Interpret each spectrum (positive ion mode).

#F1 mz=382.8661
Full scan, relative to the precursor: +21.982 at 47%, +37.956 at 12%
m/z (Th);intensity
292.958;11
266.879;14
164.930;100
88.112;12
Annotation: Reads as inorganic or metal-containing ion. A better scan would help confirm this. Confidence 0.78. Elutes at 827 s. Energy setting: 30.

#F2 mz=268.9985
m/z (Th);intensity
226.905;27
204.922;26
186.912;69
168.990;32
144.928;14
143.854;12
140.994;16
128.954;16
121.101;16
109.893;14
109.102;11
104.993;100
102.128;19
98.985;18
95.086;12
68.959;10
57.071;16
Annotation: No annotation. The spectrum may be mixed. Elutes at 827 s. Energy setting: 30.

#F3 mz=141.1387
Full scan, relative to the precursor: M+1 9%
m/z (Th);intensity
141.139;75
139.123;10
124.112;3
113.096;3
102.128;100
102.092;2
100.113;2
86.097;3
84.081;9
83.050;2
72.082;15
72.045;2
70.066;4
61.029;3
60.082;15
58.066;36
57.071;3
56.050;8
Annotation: Likely formula C8H16N2 ([M+H]+, ion C8H17N2+). Confidence 0.71. Elutes at 828 s. Energy setting: 30.
Fragment ions: 141.139: precursor; 102.128: C6H16N+ (C2HN lost); 84.081: C5H10N+ (C3H7N lost); 72.082: C4H10N+ (C4H7N lost); 60.082: C3H10N+ (C5H7N lost); 58.066: C3H8N+ (C5H9N lost); 56.050: C3H6N+ (C5H11N lost)

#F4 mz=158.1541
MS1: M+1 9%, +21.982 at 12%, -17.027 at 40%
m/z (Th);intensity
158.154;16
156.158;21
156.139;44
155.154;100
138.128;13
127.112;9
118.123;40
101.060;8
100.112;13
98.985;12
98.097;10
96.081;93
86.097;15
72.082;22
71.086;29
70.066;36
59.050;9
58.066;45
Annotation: Likely formula C9H19NO ([M+H]+, ion C9H20NO+). Confidence 0.74. Elutes at 829 s. Energy setting: 30.
Fragment ions: 158.154: precursor; 127.112: C8H15O+ (CH5N lost); 118.123: C6H16NO+ (C3H4 lost); 100.112: C6H14N+ (C3H6O lost); 98.097: C6H12N+ (C3H8O lost); 96.081: C6H10N+ (C3H10O lost); 86.097: C5H12N+ (C4H8O lost); 72.082: C4H10N+ (C5H10O lost); 71.086: C5H11+ (C4H9NO lost); 70.066: C4H8N+ (C5H12O lost); 59.050: C3H7O+ (C6H13N lost); 58.066: C3H8N+ (C6H12O lost)

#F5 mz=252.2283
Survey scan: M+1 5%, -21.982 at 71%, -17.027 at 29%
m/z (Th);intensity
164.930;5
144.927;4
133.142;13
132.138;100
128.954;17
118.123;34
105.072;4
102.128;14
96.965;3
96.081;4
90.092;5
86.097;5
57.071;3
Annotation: Fragments with one fitting formula: 132.138 C7H18NO+, 118.123 C6H16NO+, 102.128 C6H16N+. Elutes at 829 s. Energy setting: 30.

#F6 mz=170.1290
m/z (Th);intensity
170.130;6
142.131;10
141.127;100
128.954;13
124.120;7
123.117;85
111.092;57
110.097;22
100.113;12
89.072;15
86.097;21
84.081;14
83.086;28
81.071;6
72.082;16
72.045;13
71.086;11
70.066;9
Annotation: Best ion formula, uncertain: C8H16N3O+. Confidence 0.59. The spectrum may be mixed. Elutes at 829 s. Energy setting: 30.
Fragment ions: 170.130: precursor; 111.092: C6H11N2+ (C2H5NO lost); 110.097: C7H12N+ (CH4N2O lost); 100.113: C6H14N+ (C2H2N2O lost); 89.072: C3H9N2O+ (C5H7N lost); 86.097: C5H12N+ (C3H4N2O lost); 84.081: C5H10N+ (C3H6N2O lost); 83.086: C6H11+ (C2H5N3O lost); 81.071: C6H9+ (C2H7N3O lost); 72.082: C4H10N+ (C4H6N2O lost); 72.045: C3H6NO+ (C5H10N2 lost); 71.086: C5H11+ (C3H5N3O lost); 70.066: C4H8N+ (C4H8N2O lost)

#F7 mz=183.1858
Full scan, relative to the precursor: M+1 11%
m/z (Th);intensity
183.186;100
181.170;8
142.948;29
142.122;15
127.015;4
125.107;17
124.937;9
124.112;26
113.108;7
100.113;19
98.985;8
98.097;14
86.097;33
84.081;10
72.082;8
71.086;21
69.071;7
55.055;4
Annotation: Best ion formula, uncertain: C11H23N2+. Confidence 0.84. Elutes at 830 s. Energy setting: 30.
Fragment ions: 183.186: precursor; 125.107: C7H13N2+ (C4H10 lost); 124.112: C8H14N+ (C3H9N lost); 113.108: C6H13N2+ (C5H10 lost); 100.113: C6H14N+ (C5H9N lost); 98.097: C6H12N+ (C5H11N lost); 86.097: C5H12N+ (C6H11N lost); 84.081: C5H10N+ (C6H13N lost); 72.082: C4H10N+ (C7H13N lost); 71.086: C5H11+ (C6H12N2 lost); 69.071: C5H9+ (C6H14N2 lost); 55.055: C4H7+ (C7H16N2 lost)

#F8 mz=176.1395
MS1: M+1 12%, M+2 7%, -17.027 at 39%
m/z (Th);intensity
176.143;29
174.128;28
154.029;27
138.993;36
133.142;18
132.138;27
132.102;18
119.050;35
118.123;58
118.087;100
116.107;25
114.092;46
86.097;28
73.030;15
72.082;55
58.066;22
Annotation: Fragments with one fitting formula: 132.138 C7H18NO+, 132.102 C6H14NO2+, 118.123 C6H16NO+, 118.087 C5H12NO2+, 116.107 C6H14NO+, 114.092 C6H12NO+, 86.097 C5H12N+. Elutes at 830 s. Energy setting: 30.

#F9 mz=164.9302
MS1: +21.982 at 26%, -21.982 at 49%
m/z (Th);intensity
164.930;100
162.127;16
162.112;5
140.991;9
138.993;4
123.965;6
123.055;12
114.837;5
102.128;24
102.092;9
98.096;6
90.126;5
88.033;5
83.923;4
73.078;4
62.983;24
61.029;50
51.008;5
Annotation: Unknown. Elutes at 830 s. Energy setting: 30.

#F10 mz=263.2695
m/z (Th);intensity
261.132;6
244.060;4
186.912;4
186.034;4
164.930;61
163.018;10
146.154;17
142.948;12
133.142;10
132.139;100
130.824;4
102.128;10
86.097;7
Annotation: Best ion formula, uncertain: C14H35N2O2+. Another ion of the same compound would help confirm this. Confidence 0.85. The spectrum may be mixed. Elutes at 831 s. Energy setting: 30.
Fragment ions: 146.154: C8H20NO+ (C6H15NO lost); 132.139: C7H18NO+ (C7H17NO lost); 102.128: C6H16N+ (C8H19NO2 lost); 86.097: C5H12N+ (C9H23NO2 lost)

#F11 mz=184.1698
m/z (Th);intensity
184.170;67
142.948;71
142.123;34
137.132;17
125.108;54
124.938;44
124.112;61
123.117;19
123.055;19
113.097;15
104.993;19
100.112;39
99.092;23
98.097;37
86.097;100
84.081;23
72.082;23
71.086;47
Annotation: Likely formula C11H21NO ([M+H]+, ion C11H22NO+). Confidence 0.73. The spectrum may be mixed. Elutes at 831 s. Energy setting: 30.
Fragment ions: 184.170: precursor; 142.123: C8H16NO+ (C3H6 lost); 137.132: C10H17+ (CH5NO lost); 124.112: C8H14N+ (C3H8O lost); 123.117: C9H15+ (C2H7NO lost); 113.097: C7H13O+ (C4H9N lost); 100.112: C6H14N+ (C5H8O lost); 98.097: C6H12N+ (C5H10O lost); 86.097: C5H12N+ (C6H10O lost); 84.081: C5H10N+ (C6H12O lost); 72.082: C4H10N+ (C7H12O lost); 71.086: C5H11+ (C6H11NO lost)

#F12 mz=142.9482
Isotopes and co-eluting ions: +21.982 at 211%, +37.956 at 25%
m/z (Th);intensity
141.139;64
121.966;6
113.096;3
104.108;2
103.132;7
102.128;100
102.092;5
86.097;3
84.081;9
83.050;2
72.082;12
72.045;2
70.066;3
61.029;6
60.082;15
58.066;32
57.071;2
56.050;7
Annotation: Unknown. Elutes at 832 s. Energy setting: 30.

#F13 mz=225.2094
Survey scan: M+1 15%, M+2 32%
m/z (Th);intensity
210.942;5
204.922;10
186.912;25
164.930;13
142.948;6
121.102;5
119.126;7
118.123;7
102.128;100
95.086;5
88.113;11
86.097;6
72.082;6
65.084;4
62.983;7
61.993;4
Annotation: Fragments with one fitting formula: 102.128 C6H16N+, 88.113 C5H14N+, 86.097 C5H12N+. Elutes at 832 s. Energy setting: 30.

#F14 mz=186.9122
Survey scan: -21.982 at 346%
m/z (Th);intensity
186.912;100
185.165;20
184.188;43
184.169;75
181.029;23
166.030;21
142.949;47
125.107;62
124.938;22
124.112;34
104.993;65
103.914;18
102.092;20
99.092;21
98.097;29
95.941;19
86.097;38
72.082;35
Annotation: No confident match or formula. Elutes at 832 s. Energy setting: 30.

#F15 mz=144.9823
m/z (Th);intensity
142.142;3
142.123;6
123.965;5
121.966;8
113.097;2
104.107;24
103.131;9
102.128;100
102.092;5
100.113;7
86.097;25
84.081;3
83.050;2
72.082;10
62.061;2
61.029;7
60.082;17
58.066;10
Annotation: Not annotated. The spectrum may be mixed. Elutes at 832 s. Energy setting: 30.

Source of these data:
Species: Homo sapiens
MS platform: Thermo Q Exactive Orbitrap
Sample metadata: strain: K562; genotype: IFITM3 overexpression; material: cultured cells; group: K562 Oe-IFITM3; chromatography: Reversed phase; ACQUITY UPLC HSS T3 (150 x 2.1mm,1.8um)
Project: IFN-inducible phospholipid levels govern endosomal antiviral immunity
